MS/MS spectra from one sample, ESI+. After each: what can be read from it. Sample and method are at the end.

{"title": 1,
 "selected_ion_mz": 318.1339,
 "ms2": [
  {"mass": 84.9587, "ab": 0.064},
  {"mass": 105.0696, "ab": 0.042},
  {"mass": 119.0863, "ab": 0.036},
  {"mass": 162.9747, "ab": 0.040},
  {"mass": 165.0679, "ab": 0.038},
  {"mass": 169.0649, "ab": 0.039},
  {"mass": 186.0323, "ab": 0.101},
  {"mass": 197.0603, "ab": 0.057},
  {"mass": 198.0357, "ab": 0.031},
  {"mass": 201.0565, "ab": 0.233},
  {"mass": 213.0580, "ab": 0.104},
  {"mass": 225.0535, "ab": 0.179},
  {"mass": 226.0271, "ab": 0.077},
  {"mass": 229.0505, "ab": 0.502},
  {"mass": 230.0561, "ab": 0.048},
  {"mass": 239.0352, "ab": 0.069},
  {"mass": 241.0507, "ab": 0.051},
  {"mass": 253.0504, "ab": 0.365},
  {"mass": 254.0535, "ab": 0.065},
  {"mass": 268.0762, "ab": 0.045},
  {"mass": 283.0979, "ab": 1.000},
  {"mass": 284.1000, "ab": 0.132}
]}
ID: Likely formula C17H16O5 ([M+NH4]+, ion C17H20NO5+). Estimated probability 0.79. Retention time: 3.0 min.

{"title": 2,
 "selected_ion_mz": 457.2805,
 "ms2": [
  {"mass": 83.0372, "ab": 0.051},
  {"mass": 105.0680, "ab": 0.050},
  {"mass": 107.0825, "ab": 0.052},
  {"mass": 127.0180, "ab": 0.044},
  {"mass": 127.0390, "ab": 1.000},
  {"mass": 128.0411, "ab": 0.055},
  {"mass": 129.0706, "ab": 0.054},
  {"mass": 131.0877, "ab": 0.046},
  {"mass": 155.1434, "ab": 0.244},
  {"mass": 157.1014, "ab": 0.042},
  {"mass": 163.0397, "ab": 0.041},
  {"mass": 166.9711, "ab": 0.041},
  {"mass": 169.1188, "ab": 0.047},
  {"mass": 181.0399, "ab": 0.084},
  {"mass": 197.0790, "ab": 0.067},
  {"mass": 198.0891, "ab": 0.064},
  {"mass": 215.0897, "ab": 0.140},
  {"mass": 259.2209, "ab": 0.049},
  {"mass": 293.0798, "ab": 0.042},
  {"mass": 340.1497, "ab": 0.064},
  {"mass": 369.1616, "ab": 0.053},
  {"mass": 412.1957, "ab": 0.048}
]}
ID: Ion formula probably C24H41O8+. Estimated probability 0.81. Retention time: 3.7 min.

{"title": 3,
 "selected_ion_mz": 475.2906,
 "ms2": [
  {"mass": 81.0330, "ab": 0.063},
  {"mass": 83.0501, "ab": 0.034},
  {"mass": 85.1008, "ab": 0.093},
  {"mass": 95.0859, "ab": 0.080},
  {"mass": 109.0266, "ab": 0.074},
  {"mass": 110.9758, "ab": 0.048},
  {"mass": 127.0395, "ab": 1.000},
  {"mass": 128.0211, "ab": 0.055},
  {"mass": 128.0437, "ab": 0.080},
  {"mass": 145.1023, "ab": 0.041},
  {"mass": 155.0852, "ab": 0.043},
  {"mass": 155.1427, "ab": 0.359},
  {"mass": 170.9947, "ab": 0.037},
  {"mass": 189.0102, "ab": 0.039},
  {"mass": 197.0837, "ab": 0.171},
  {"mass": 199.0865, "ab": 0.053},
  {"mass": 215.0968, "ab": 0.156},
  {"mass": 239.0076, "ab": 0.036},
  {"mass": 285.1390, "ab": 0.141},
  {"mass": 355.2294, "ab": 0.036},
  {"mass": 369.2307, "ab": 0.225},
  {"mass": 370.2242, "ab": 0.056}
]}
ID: Likely formula C24H42O9 ([M+H]+, ion C24H43O9+). Estimated probability 0.87. Retention time: 3.7 min.
Structure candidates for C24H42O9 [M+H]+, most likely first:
  0.11 CCCCCCCCCC(=O)OC1C(OC(=O)C(C)C)C(O)OC(CO)C1OC(=O)C(C)C
  0.03 CC(C)CCCCCCC(=O)OC1C(OC(=O)C(C)C)C(O)OC(CO)C1OC(=O)C(C)C
  0.86 not listed

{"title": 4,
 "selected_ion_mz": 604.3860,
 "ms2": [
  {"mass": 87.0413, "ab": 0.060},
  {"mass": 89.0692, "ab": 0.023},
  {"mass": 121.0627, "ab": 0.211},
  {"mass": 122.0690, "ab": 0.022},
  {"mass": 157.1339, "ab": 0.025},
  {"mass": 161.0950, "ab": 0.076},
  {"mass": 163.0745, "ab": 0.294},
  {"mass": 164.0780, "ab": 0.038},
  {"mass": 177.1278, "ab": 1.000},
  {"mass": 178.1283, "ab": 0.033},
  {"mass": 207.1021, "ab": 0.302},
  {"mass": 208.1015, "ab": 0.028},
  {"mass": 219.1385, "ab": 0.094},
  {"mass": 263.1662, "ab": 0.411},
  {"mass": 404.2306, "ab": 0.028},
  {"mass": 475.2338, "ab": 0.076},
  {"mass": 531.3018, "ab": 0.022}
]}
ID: Main product ions: 263.1662 C16H23O3+, 207.1021 C12H15O3+, 177.1278 C12H17O+, 163.0745 C10H11O2+. [M+NH4]+ of C34H50O8, probably Cc1cc(CCC(=O)OCCOCCOCCOC(=O)CCc2cc(C)c(O)c(C(C)(C)C)c2)cc(C(C)(C)C)c1O. Likely class: Benzene and substituted derivatives. Estimated probability 0.82. Retention time: 4.3 min.
Structure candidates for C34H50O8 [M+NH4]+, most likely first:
  0.82 Cc1cc(CCC(=O)OCCOCCOCCOC(=O)CCc2cc(C)c(O)c(C(C)(C)C)c2)cc(C(C)(C)C)c1O
  0.18 not listed

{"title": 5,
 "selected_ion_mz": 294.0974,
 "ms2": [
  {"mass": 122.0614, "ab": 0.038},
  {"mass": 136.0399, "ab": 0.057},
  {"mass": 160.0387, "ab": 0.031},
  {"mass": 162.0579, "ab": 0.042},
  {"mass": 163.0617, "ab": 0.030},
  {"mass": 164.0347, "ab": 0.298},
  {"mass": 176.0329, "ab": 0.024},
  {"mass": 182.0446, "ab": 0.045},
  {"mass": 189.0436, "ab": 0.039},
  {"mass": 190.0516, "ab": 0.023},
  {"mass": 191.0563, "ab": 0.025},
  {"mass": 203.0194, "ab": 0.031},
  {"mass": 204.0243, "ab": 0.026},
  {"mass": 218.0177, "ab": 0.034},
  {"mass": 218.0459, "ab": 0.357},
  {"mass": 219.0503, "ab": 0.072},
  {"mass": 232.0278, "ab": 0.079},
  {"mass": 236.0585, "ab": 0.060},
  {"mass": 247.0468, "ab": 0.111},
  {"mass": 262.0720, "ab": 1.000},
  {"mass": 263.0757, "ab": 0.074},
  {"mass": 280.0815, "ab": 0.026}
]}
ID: Likely formula C14H15NO6 ([M+H]+, ion C14H16NO6+). Estimated probability 0.83. Retention time: 2.6 min.
Structure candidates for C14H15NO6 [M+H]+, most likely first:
  0.38 methyl 3,4,5-trimethoxy-2-(prop-2-ynoylamino)benzoate, C#CC(=O)Nc1c(C(=O)OC)cc(OC)c(OC)c1OC
  0.04 methyl 3-formyl-5,6,7-trimethoxy-1H-indole-2-carboxylate, COC(=O)c1[nH]c2c(OC)c(OC)c(OC)cc2c1C=O
  0.58 not listed

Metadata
Mass spectrometer: Maxis II HD Bruker q-TOF
Preparation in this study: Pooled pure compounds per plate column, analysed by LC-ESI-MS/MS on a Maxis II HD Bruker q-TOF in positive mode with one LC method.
Run type: standard
Study: NIH NGC Natural Products 2406 Standards analyzed by untargeted LC-MS/MS in positive ionization mode - part 1
